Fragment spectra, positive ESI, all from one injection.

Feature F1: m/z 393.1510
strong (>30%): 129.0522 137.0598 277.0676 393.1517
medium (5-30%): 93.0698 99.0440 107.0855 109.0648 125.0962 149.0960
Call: Low-mass fragments fit 125.0962 C8H13O+, 107.0855 C8H11+, 93.0698 C7H9+. Observed at 2.6 min.

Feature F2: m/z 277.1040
strong (>30%): 81.0699 [C6H9+ (C4H13KO6 lost)] 93.0699 [C7H9+ (C3H13KO6 lost)] 109.0648 [C7H9O+ (C3H13KO5 lost)] 109.1012 [C8H13+ (C2H9KO6 lost)] 123.0805 [C8H11O+ (C2H11KO5 lost)] 133.1012 [C10H13+ (H9KO6 lost)] 151.0757 [C9H11O2+ (CH11KO4 lost)] 277.1046 [C10H22KO6+ precursor]
medium (5-30%): 107.0853 [C8H11+ (C2H11KO6 lost)] 125.0598 [C7H9O2+ (C3H13KO4 lost)]
Call: Tentatively pentaethylene glycol, OCCOCCOCCOCCOCCO (C10H22O6, [M+K]+). This ion alone may not settle the call. Observed at 2.6 min.

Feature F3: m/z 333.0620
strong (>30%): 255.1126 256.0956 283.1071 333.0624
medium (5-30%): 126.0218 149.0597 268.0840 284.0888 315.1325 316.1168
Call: Ion formula C12H14N4NaO4S+; adduct and structure open. This ion alone may not settle the call. Some main peaks are unassigned, so the spectrum may be mixed. Observed at 2.6 min.

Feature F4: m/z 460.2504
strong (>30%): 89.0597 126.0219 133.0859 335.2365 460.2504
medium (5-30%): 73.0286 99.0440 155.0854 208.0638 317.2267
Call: Low-mass fragments fit 155.0854 C12H11+, 89.0597 C4H9O2+, 73.0286 C3H5O2+. Observed at 2.6 min.

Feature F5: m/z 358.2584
strong (>30%): 85.0286 [C4H5O2+] 95.0855 [C7H11+] 99.0440 [C5H7O2+] 125.0960 [C8H13O+] 133.1011 [C10H13+] 165.0911 [C10H13O2+ (C9H23NO3 lost)] 183.1016 [C10H15O3+ (C9H21NO2 lost)] 195.1015 [C11H15O3+ (C8H21NO2 lost)] 277.1800 [C17H25O3+ (C2H11NO2 lost)] 295.1895 [C17H27O4+ (C2H9NO lost)]
Call: Likely formula C19H32O5 ([M+NH4]+, ion C19H36NO5+). Observed at 2.6 min.

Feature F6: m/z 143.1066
strong (>30%): 55.0547 [C4H7+ (C4H8O2 lost)] 79.0180 83.0856 [C6H11+ (C2H4O2 lost)] 88.0232 97.1012 [C7H13+ (CH2O2 lost)]
medium (5-30%): 69.0702 [C5H9+ (C3H6O2 lost)] 70.0129 84.9598 107.0855 [C8H11+ (2 H2O lost)] 125.0961 [C8H13O+ (H2O lost)]
Call: Likely formula C8H14O2 ([M+H]+, ion C8H15O2+). Observed at 2.6 min.

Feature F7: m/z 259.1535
strong (>30%): 97.1012 [C7H13+ (C6H10O5 lost)] 125.0961 [C8H13O+ (C5H10O4 lost)] 189.1121 [C9H17O4+ (C4H6O lost)] 203.1276 [C10H19O4+ (C3H4O lost)] 212.2008 259.1549 [C13H23O5+ precursor]
medium (5-30%): 55.0547 [C4H7+] 83.0856 [C6H11+ (C7H12O5 lost)] 107.0855 [C8H11+ (C5H12O5 lost)] 143.1065 [C8H15O2+ (C5H8O3 lost)]
Call: Likely formula C13H22O5 ([M+H]+, ion C13H23O5+). Observed at 2.7 min.
Ranked candidates for C13H22O5 [M+H]+: COC(=O)CCCCCCCC(=O)OCC1CO1 (in silico), p=5% | 9-[(3-methyloxiran-2-yl)methoxy]-9-oxononanoic acid, CC1OC1COC(=O)CCCCCCCC(=O)O, p=4% | 10-(oxiran-2-ylmethoxy)-10-oxodecanoic acid, O=C(O)CCCCCCCCC(=O)OCC1CO1, p=3% | none of these, p=88%

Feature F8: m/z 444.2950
strong (>30%): 444.2958 [C23H42NO7+ precursor]
medium (5-30%): 60.0812 [C3H10N+] 69.0702 [C5H9+] 81.0700 [C6H9+] 85.0285 [C4H5O2+] 95.0855 [C7H11+] 107.0855 [C8H11+] 109.1012 [C8H13+] 121.1012 [C9H13+] 163.1481 [C12H19+]
Call: Likely formula C23H41NO7 ([M+H]+, ion C23H42NO7+). Observed at 2.7 min.

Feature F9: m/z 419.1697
strong (>30%): 86.0601 132.0656 167.0703 [C9H11O3+] 330.1091 [C18H18O6+•]
medium (5-30%): 95.0854 [C7H11+] 99.0440 [C5H7O2+] 123.0803 [C8H11O+] 125.0962 [C8H13O+] 205.0859 [C12H13O3+] 315.0846 [C17H15O6+ (C5H12O2 lost)]
Call: Best ion formula, uncertain: C22H27O8+. Observed at 2.7 min.

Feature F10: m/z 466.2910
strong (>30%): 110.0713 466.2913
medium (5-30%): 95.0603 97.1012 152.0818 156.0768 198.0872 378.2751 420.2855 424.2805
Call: Tentative formulas, best first: C24H40N3O6+ (score 0.88, explains 100%). Top candidate: [M+H]+ of C24H39N3O6. Under C24H40N3O6+: main product ions: 424.2805 C22H38N3O5+, 420.2855 C23H38N3O4+, 378.2751 C21H36N3O3+, 198.0872 C8H12N3O3+, 156.0768 C6H10N3O2+, 152.0818 C7H10N3O+, 110.0713 C5H8N3+, 97.1012 C7H13+, 95.0603 C5H7N2+. Precursor loses C2H2O to 424.2805, CH2O2 to 420.2855. Observed at 2.7 min.

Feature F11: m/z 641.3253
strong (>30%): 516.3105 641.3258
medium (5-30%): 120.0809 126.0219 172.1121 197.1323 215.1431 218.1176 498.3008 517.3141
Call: Tentative formulas, best first: C31H49N2O12+ (score 0.17, explains 100%). Low-mass fragments fit 172.1121 C12H14N+, 120.0809 C8H10N+. Observed at 2.7 min.

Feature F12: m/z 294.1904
strong (>30%): 97.1012 [C7H13+ (C6H15NO6 lost)] 107.0855 [C8H11+ (C5H17NO6 lost)] 125.0961 [C8H13O+ (C5H15NO5 lost)] 203.1276 [C10H19O4+ (C3H9NO2 lost)] 259.1535 [C13H23O5+ (H2O + NH3 lost)]
medium (5-30%): 93.0699 [C7H9+] 135.0804 [C9H11O+ (C4H17NO5 lost)] 153.0910 [C9H13O2+ (C4H15NO4 lost)] 189.1120 [C9H17O4+ (C4H11NO2 lost)] 227.1277 [C12H19O4+ (CH9NO2 lost)]
Call: Likely the lipid MG 10:1;O2 (C13H24O6, [M+NH4]+). Observed at 2.7 min.

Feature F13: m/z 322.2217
strong (>30%): 81.0700 [C6H9+] 93.0697 [C7H9+] 95.0489 [C6H7O+] 95.0853 [C7H11+] 99.0442 [C5H7O2+] 107.0855 [C8H11+] 109.0649 [C7H9O+] 125.0960 [C8H13O+ (C7H19NO5 lost)] 135.0803 [C9H11O+ (C6H21NO5 lost)] 276.1959
Call: Best ion formula, uncertain: C15H32NO6+. Observed at 2.7 min.

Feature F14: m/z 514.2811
strong (>30%): 126.0219 [C2H8NO3S+] 208.0637 [C7H14NO4S+] 317.2259 [C24H29+ (C2H15NO7S lost)] 335.2365 [C24H31O+ (C2H13NO6S lost)] 460.2514 [C26H38NO4S+ (3 H2O lost)] 478.2621 [C26H40NO5S+ (2 H2O lost)]
medium (5-30%): 157.1012 [C12H13+] 227.1430 [C16H19O+] 235.1480 [C18H19+] 253.1584 [C18H21O+]
Call: Tentatively 7-oxo-taurodeoxycholate, CC(CCC(=O)NCCS(=O)(=O)O)C1CCC2C3C(=O)CC4CC(O)CCC4(C)C3CC(O)C12C (C26H43NO7S, [M+H]+). Likely class: Steroids and steroid derivatives. Observed at 2.8 min.
Ranked candidates for C26H43NO7S [M+H]+: 7-oxo-taurodeoxycholate, CC(CCC(=O)NCCS(=O)(=O)O)C1CCC2C3C(=O)CC4CC(O)CCC4(C)C3CC(O)C12C, p=54% | none of these, p=46%

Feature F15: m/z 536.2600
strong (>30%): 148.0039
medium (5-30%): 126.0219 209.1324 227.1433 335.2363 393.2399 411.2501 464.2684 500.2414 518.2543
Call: Precursor loses 2 H2O to 500.2414. Observed at 2.8 min.

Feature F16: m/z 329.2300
strong (>30%): 81.0700 [C6H9+] 89.0597 95.0854 [C7H11+] 107.0854 [C8H11+] 123.0804 [C8H11O+] 127.1116 [C8H15O+] 133.0860 155.1065 [C9H15O2+ (C9H18O3 lost)] 189.1274 275.1996 [C18H27O2+ (3 H2O lost)]
Call: Best ion formula, uncertain: C18H33O5+. A better scan would help confirm this. Observed at 2.8 min.

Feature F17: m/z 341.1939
strong (>30%): 81.0699 [C6H9+] 93.0698 [C7H9+] 95.0491 [C6H7O+] 107.0855 [C8H11+] 109.0648 [C7H9O+] 111.0803 [C7H11O+] 127.1117 [C8H15O+] 135.0803 [C9H11O+] 153.0909 [C9H13O2+ (C9H16O4 lost)] 197.1324 [C15H17+ (C3H12O6 lost)]
Call: Best ion formula, uncertain: C18H29O6+. A better scan would help confirm this. Observed at 2.8 min.

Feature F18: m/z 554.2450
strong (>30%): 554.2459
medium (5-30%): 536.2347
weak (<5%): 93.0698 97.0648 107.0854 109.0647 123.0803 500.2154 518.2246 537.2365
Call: Tentative formulas, best first: C23H40NO14+ (score 0.79, explains 95%). Top candidate: [M+H]+ of C23H39NO14. Under C23H40NO14+: peaks explained: 536.2347 C23H38NO13+, 518.2246 C23H36NO12+, 500.2154 C23H34NO11+, 123.0803 C8H11O+, 109.0647 C7H9O+, 107.0854 C8H11+, 97.0648 C6H9O+, 93.0698 C7H9+. Precursor loses H2O to 536.2347, 2 H2O to 518.2246, 3 H2O to 500.2154. Observed at 2.8 min.

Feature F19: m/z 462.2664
strong (>30%): 126.0219 [C2H8NO3S+] 209.1324 [C16H17+] 319.2415 [C24H31+ (C2H9NO4S lost)] 337.2520 [C24H33O+ (C2H7NO3S lost)] 462.2671 [C26H40NO4S+ precursor]
medium (5-30%): 199.1479 [C15H19+] 208.0637 [C7H14NO4S+] 213.1637 [C16H21+] 227.1432 [C16H19O+] 227.1786 [C17H23+]
Call: Best ion formula, uncertain: C26H40NO4S+. Observed at 2.8 min.

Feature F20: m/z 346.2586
strong (>30%): 107.0855 [C8H11+] 127.1117 [C8H15O+] 155.1067 [C9H15O2+ (C9H21NO3 lost)] 191.0815 193.1587 211.1692 [C13H23O2+ (C5H13NO3 lost)] 275.2000 [C18H27O2+ (H9NO3 lost)] 293.2105 [C18H29O3+ (2 H2O + NH3 lost)] 311.2209 [C18H31O4+ (H2O + NH3 lost)]
medium (5-30%): 175.1481 [C13H19+ (C5H17NO5 lost)]
Call: Likely formula C18H32O5 ([M+NH4]+, ion C18H36NO5+). Observed at 2.8 min.

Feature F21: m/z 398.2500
strong (>30%): 85.0285 [C4H5O2+] 135.1168 [C10H15+] 171.0652 [C8H11O4+] 398.2539 [C21H36NO6+ precursor]
medium (5-30%): 60.0812 [C3H10N+] 73.0287 [C3H5O2+] 89.0597 107.0855 [C8H11+] 125.0960 [C8H13O+] 293.1741 [C17H25O4+ (C4H11NO2 lost)]
Call: Likely formula C21H35NO6 ([M+H]+, ion C21H36NO6+). Observed at 2.8 min.

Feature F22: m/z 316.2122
strong (>30%): 127.1117 [C8H15O+ (C8H15NO4 lost)] 255.1126 256.1160 281.1740 [C16H25O4+ (H2O + NH3 lost)]
medium (5-30%): 155.1067 [C9H15O2+ (C7H15NO3 lost)] 195.1017 245.1534 [C16H21O2+ (H9NO3 lost)] 263.1639 [C16H23O3+ (2 H2O + NH3 lost)] 283.1075 284.1107
Call: Best ion formula, uncertain: C16H30NO5+. Observed at 2.8 min.

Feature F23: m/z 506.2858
strong (>30%): 110.0713 418.2700 [C21H41NO5P+ (C3H4O3 lost)] 506.2856 [C24H45NO8P+ precursor]
medium (5-30%): 86.0964 [C5H12N+] 97.0648 [C6H9O+] 152.0818 156.0768 198.0871 460.2808 [C23H43NO6P+ (CH2O2 lost)] 464.2749 [C22H43NO7P+ (C2H2O lost)]
Call: A weak lead: PC 16:1;O, C24H46NO9P, [M+H-H2O]+. A better scan would help confirm this. Observed at 2.9 min.

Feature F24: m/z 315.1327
strong (>30%): 241.0970 [C14H13N2O2+ (C3H6O2 lost)] 255.1125 [C15H15N2O2+ (C2H4O2 lost)] 283.1072 [C16H15N2O3+ (CH4O lost)]
medium (5-30%): 213.1021 [C13H13N2O+ (C4H6O3 lost)] 226.0736 [C13H10N2O2+•] 227.1178 [C14H15N2O+ (C3H4O3 lost)] 229.0971 [C13H13N2O2+ (C4H6O2 lost)] 240.0889 [C14H12N2O2+•] 284.1107 315.1328 [C17H19N2O4+ precursor]
Call: Likely formula C17H18N2O4 ([M+H]+, ion C17H19N2O4+). A better scan would help confirm this. Observed at 2.9 min.

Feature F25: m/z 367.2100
strong (>30%): 99.0441 [C5H7O2+] 219.0055 367.2091 [C18H32NaO6+ precursor]
medium (5-30%): 81.0700 [C6H9+] 93.0699 [C7H9+] 95.0855 [C7H11+] 107.0854 [C8H11+] 109.0649 [C7H9O+] 123.0803 [C8H11O+] 165.0912 [C10H13O2+]
Call: Best ion formula, uncertain: C18H32NaO6+. Observed at 2.9 min.

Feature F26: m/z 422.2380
strong (>30%): 67.0546 [C5H7+] 81.0700 [C6H9+] 109.1012 [C8H13+] 125.0961 [C8H13O+] 143.0703 [C7H11O3+] 173.1174 [C9H17O3+] 227.1277 [C12H19O4+ (C7H17NO5 lost)] 229.1434 [C12H21O4+ (C7H15NO5 lost)] 269.1743 [C15H25O4+ (C4H11NO5 lost)] 387.2009 [C19H31O8+ (H2O + NH3 lost)]
Call: Best ion formula, uncertain: C19H36NO9+. Observed at 2.9 min.

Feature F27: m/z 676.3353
strong (>30%): 126.0218 [C2H8NO3S+] 464.2826
medium (5-30%): 161.1324 [C12H17+] 175.1480 [C13H19+] 201.1635 [C15H21+] 208.0636 [C7H14NO4S+] 215.1795 [C16H23+] 321.2573 [C24H33+] 339.2682 [C24H35O+] 465.2855
Call: Likely formula C32H53NO12S ([M+H]+, ion C32H54NO12S+). Observed at 2.9 min.
Ranked candidates for C32H53NO12S [M+H]+: CC(CCC(=O)NCCS(=O)(=O)O)C1CCC2C3C(O)CC4CC(OC5OC(C(=O)O)C(O)C(O)C5O)CCC4(C)C3CCC12C (in silico), p=19% | none of these, p=81%

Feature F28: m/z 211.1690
strong (>30%): 99.0440 [C5H7O2+ (C8H16 lost)] 105.0334 135.1167 [C10H15+ (C3H8O2 lost)] 149.0597 175.1481 [C13H19+ (2 H2O lost)]
medium (5-30%): 71.0494 [C4H7O+ (C9H16O lost)] 95.0855 [C7H11+ (C6H12O2 lost)] 107.0854 [C8H11+ (C5H12O2 lost)] 119.0855 133.1010 [C10H13+ (C3H10O2 lost)]
Call: Likely formula C13H22O2 ([M+H]+, ion C13H23O2+). Observed at 2.9 min.

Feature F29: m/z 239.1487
strong (>30%): 89.0597 [C4H9O2+ from *CCOCCO] 133.0859 [C6H13O3+ from *CCOCCOCCO]
medium (5-30%): 73.0287 [C3H5O2+ (C7H18O4 lost)] 127.0154 195.1226 [C8H19O5+ (C2H4O lost)] 239.1484 [C10H23O6+ precursor]
Call: [M+H]+ of C10H22O6, probably pentaethylene glycol, OCCOCCOCCOCCOCCO. Observed at 2.9 min.
Ranked candidates for C10H22O6 [M+H]+: pentaethylene glycol, OCCOCCOCCOCCOCCO, p=84% | none of these, p=16%

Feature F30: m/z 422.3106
strong (>30%): 109.1012 [C8H13+] 229.1434 [C12H21O4+ (C9H23NO3 lost)]
medium (5-30%): 67.0546 [C5H7+] 81.0700 [C6H9+] 125.0961 [C8H13O+] 155.1066 [C9H15O2+] 173.1173 [C9H17O3+] 269.1746 277.2158 [C18H29O2+ (C3H15NO5 lost)] 351.2533 [C21H35O4+ (H9NO3 lost)]
Call: A weak lead: MG 18:1;O3, C21H40O7, [M+NH4]+. Observed at 2.9 min.

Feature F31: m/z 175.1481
strong (>30%): 87.0441 119.0855 [C9H11+ (C4H8 lost)] 133.1011 [C10H13+ (C3H6 lost)] 175.1481 [C13H19+ precursor]
medium (5-30%): 69.0702 [C5H9+ (C8H10 lost)] 81.0700 [C6H9+ (C7H10 lost)] 95.0855 [C7H11+ (C6H8 lost)] 105.0699 [C8H9+ (C5H10 lost)] 107.0855 [C8H11+ (C5H8 lost)] 147.1168 [C11H15+ (C2H4 lost)]
Call: Ion formula C13H19+; adduct and structure open. Observed at 2.9 min.

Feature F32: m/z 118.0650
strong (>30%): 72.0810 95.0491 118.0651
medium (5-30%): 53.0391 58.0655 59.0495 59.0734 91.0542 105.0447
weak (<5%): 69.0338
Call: Ion formula C8H8N+; adduct and structure open. Observed at 3.0 min.

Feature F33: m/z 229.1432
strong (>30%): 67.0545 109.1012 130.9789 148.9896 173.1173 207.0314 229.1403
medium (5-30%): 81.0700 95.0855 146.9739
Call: Low-mass fragments fit 109.1012 C8H13+, 95.0855 C7H11+, 81.0700 C6H9+, 67.0545 C5H7+. Observed at 3.0 min.

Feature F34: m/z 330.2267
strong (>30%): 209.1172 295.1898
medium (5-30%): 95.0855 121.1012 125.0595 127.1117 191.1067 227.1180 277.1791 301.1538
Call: Likely formula C17H28O5 ([M+NH4]+, ion C17H32NO5+). Some main peaks are unassigned, so the spectrum may be mixed. Observed at 3.0 min.

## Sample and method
Source given for the study: environmental samples
MS platform: Q Exactive
Preparation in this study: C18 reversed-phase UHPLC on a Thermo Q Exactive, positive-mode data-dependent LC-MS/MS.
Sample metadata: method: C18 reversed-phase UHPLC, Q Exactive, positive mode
Project: EMP 500 Metabolomics
